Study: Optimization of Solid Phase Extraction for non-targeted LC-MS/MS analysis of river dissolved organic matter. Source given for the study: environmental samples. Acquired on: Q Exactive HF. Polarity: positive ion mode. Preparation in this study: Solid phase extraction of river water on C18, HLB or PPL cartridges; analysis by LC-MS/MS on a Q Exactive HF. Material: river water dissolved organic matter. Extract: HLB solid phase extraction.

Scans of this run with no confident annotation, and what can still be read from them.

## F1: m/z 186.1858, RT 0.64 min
m/z 186.1853[100][precursor]  86.0970[41][C5H12N+]  130.1227[9][C7H16NO+]  181.0288[7]  168.0652[7]  153.0337[6]  85.0654[5][C5H9O+]  138.0554[5]  126.0551[5]  57.0706[5][C4H9+]  123.1170[4][C9H15+]  168.1380[4]  113.9638[4]  98.0603[4]  126.0916[3]  81.0704[3][C6H9+]  90.9484[3]  84.0810[3][C5H10N+]  112.1123[2][C7H14N+]  163.0184[2]  144.9980[2]  110.0603[2]  55.9351[2]  135.0234[2]  154.0866[2]  146.9612[2]  128.9517[2]  72.9376[2]
-> C11H24NO+; most likely C11H23NO as [M+H]+. No structure assigned. Confidence 0.73.
Chance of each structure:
- 1-ethyl-2,2,6,6-tetramethylpiperidin-4-ol, CCN1C(C)(C)CC(O)CC1(C)C as [M+H]+ (15%)
- 1,1,2,2,6,6-hexamethylpiperidin-1-ium-4-ol, CC1(C)CC(O)CC(C)(C)[N+]1(C)C as [M]+ (14%)
- other (71%)

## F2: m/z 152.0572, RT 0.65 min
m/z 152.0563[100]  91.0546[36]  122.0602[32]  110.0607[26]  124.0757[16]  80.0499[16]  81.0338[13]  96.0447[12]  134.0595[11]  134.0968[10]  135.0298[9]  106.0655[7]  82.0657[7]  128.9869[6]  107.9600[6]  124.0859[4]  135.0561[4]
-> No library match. No confident formula. Neutral losses: NH3 to 135.0298. Small ions: 122.0602 C7H8NO+, 106.0655 C7H8N+, 96.0447 C5H6NO+, 82.0657 C5H8N+, 81.0338 C5H5O+, 80.0499 C5H6N+.

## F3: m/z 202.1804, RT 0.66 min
m/z 202.1802[100][precursor]  102.0919[45][C5H12NO+]  62.0607[17][C2H8NO+]  139.0622[10]  97.0076[7]  148.0168[5]  84.0449[5][C4H6NO+]  123.1170[4][C9H15+]  78.9975[4]  60.0813[4][C3H10N+]  101.0598[4][C5H9O2+]  121.0514[4]  85.0650[4][C5H9O+]
-> [M+H]+ of C11H23NO2, probably 4-Hydroxy-1-(2-hydroxyethyl)-2,2,6,6-tetramethylpiperidine, CC1(C)CC(O)CC(C)(C)N1CCO. Confidence 0.74.
Chance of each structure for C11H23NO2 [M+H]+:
- 4-Hydroxy-1-(2-hydroxyethyl)-2,2,6,6-tetramethylpiperidine, CC1(C)CC(O)CC(C)(C)N1CCO (74%)
- 1-(2-hydroxyethyl)-2,2,5,6-tetramethylpiperidin-4-ol, CC1C(O)CC(C)(C)N(CCO)C1C (4%)
- 1-(2-hydroxyethyl)-2,2,5,5-tetramethylpiperidin-4-ol, CC1(C)CN(CCO)C(C)(C)CC1O (4%)
- other (18%)

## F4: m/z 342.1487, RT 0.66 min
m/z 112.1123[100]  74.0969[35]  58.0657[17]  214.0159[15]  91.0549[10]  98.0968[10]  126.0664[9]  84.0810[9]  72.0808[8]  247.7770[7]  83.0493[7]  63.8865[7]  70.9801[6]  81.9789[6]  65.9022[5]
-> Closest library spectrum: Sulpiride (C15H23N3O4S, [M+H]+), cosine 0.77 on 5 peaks; too weak to name it. Formula candidates: C23H20NO2+, score 0.85. Assuming C23H20NO2+: assigned ions: 91.0549 C7H7+, 84.0810 C5H10N+, 83.0493 C5H7O+, 72.0808 C4H10N+, 58.0657 C3H8N+.

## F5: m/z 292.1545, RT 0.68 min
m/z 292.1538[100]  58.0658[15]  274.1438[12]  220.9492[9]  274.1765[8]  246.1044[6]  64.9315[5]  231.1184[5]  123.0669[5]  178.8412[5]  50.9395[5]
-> Ion formula probably C16H22NO4+.

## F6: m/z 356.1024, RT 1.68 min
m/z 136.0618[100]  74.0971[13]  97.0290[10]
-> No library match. Formula candidates: C13H18N5O5S+, score 0.50. Small ions: 136.0618 C5H6N5+, 97.0290 C5H5O2+.

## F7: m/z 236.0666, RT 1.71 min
m/z 236.0668[100][precursor]  91.0547[38][C7H7+]  190.0614[27][C9H8N3O2+]  162.0663[25][C8H8N3O+]  218.0560[18][C10H8N3O3+]  144.1016[10]  222.7772[7]  218.0802[6]  176.0699[3]  166.0503[3][C8H8NO3+]  120.0442[3][C7H6NO+]  141.9189[3]  190.0854[3]  73.0565[3]  230.0993[3]  125.0248[2]  101.0600[2]
-> Ion formula probably C10H10N3O4+. Confidence 0.80.

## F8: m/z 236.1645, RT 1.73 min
m/z 91.0547[100][C7H7+]  236.1646[53][precursor]  144.1026[19][C7H14NO2+]  190.0600[10]  162.0667[8]  101.0597[7][C5H9O2+]  218.0557[6]  190.0838[6]  218.0793[5]  213.9225[5]  58.0659[4][C3H8N+]  139.0663[4]  81.0389[4]  80.9830[3]
-> Composition C14H22NO2+; not identified further. A better scan would help confirm this. Confidence 0.98.

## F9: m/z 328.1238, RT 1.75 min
m/z 103.0393[100][C4H7O3+]  115.0393[30][C5H7O3+]  57.0342[28][C3H5O+]  121.0494[17][C4H9O4+]  117.0546[15][C5H9O3+]  163.0597[15][C6H11O5+]  87.0444[11][C4H7O2+]  71.0496[11][C4H7O+]  133.0489[10][C5H9O4+]  191.0549[10][C7H11O6+]  310.1415[9]  74.0970[8]  131.0699[5][C6H11O3+]  188.0068[5]  99.0441[5][C5H7O2+]  303.3172[4]  275.3397[4]
-> Ion formula probably C11H22NO10+. Confidence 0.51.

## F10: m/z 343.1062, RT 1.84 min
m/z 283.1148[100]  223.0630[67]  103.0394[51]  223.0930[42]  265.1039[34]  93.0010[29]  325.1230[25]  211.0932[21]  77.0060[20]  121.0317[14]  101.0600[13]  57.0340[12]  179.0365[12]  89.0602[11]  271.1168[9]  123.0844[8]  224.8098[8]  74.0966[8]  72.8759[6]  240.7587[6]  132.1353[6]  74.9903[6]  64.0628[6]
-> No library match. No confident formula. Small ions: 103.0394 C4H7O3+, 101.0600 C5H9O2+, 89.0602 C4H9O2+, 74.0966 C4H12N+, 57.0340 C3H5O+.

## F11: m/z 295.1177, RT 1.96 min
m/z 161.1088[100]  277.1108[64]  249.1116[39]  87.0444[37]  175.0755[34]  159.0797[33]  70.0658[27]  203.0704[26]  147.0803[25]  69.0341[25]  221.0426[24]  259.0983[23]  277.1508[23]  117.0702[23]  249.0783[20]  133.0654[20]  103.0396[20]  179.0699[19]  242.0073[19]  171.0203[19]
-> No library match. No confident formula. Neutral losses: CH2O2 to 249.1116, C6H10O5 to 133.0654. Small ions: 147.0803 C10H11O+, 117.0702 C9H9+, 87.0444 C4H7O2+.

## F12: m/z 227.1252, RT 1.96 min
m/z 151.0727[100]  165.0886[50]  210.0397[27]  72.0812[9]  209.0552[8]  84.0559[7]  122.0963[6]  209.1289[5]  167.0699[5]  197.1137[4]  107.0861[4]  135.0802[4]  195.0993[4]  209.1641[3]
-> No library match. Formula candidates: C8H15N6O2+, score 0.35. Small ions: 122.0963 C8H12N+, 84.0559 C3H6N3+, 72.0812 C4H10N+.

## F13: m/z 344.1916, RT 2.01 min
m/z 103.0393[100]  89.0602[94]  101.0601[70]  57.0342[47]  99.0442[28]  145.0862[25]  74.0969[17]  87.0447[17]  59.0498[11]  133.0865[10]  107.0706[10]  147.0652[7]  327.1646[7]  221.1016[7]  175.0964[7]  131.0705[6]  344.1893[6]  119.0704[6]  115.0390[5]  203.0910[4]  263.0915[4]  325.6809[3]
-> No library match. Formula candidates: C13H30NO9+, score 0.83. Assuming C13H30NO9+: fragment formulas: 327.1646 C13H27O9+, 175.0964 C8H15O4+, 147.0652 C6H11O4+, 145.0862 C7H13O3+, 133.0865 C6H13O3+, 131.0705 C6H11O3+, 119.0704 C5H11O3+, 115.0390 C5H7O3+, 107.0706 C4H11O3+, 103.0393 C4H7O3+, 101.0601 C5H9O2+, 99.0442 C5H7O2+, 89.0602 C4H9O2+, 87.0447 C4H7O2+, 59.0498 C3H7O+, 57.0342 C3H5O+.

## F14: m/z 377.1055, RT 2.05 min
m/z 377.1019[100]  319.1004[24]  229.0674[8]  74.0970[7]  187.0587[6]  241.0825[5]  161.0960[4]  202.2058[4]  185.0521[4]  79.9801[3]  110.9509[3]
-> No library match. No confident formula. Small ions: 161.0960 C11H13O+, 74.0970 C4H12N+.

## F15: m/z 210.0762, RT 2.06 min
m/z 149.0234[100][C8H5O3+]  210.0759[33][precursor]  96.0448[19][C5H6NO+]  193.0493[15][C10H9O4+]  192.0651[12][C10H10NO3+]  59.0498[12][C3H7O+]  86.0605[10][C4H8NO+]  192.1021[9]  164.0705[8][C9H10NO2+]  125.0232[7][C6H5O3+]  178.0499[6][C9H8NO3+]  60.0532[6]  144.9613[4]  164.1064[4]  150.0541[4]  53.9633[3]  205.1573[3]
-> C10H12NO4+; most likely C10H11NO4 as [M+H]+. No structure assigned. Confidence 0.87.
Chance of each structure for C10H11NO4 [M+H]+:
- 4-(2-aminoethoxycarbonyl)benzoic acid, NCCOC(=O)c1ccc(C(=O)O)cc1 (18%)
- 2-aminoethyl 1,3-benzodioxole-5-carboxylate, NCCOC(=O)c1ccc2c(c1)OCO2 (16%)
- other (66%)

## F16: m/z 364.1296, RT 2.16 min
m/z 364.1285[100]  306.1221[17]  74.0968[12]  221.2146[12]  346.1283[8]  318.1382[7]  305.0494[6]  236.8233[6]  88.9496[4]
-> Ion formula probably C20H18N3O4+. This ion alone may not settle the call.

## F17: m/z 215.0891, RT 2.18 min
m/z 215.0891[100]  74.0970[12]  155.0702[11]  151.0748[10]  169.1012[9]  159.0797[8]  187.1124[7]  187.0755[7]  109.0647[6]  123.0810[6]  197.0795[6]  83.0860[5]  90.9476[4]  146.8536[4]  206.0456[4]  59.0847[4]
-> Ion formula probably C8H16NaO5+. The call may need more than this one scan.

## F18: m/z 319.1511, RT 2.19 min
m/z 277.1298[100][C13H17N4O3+]  302.1244[52][C14H16N5O3+]  261.1317[30]  259.1185[22][C13H15N4O2+]  231.0776[14][C12H11N2O3+]  273.1201[13]  185.0959[12]  227.1068[11]  147.0810[10][C10H11O+]  159.0807[10]  171.0805[9]  213.0905[8]  301.1166[8]  245.0819[8]  302.0683[7]  283.3509[7]  175.0744[7]  74.0970[7][C4H12N+]  97.0654[6][C6H9O+]  113.0348[6][C4H5N2O2+]  185.0609[6]  95.0500[6][C6H7O+]  176.0953[6]  69.0340[6][C4H5O+]  57.0584[5]
-> Ion formula probably C14H19N6O3+. A better scan would help confirm this. Confidence 0.75.

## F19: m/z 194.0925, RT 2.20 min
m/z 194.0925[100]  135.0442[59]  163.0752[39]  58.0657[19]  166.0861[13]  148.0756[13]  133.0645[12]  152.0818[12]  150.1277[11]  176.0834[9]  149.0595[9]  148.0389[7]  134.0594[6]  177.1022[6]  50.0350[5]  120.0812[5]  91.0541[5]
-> Composition C9H12N3O2+; not identified further.
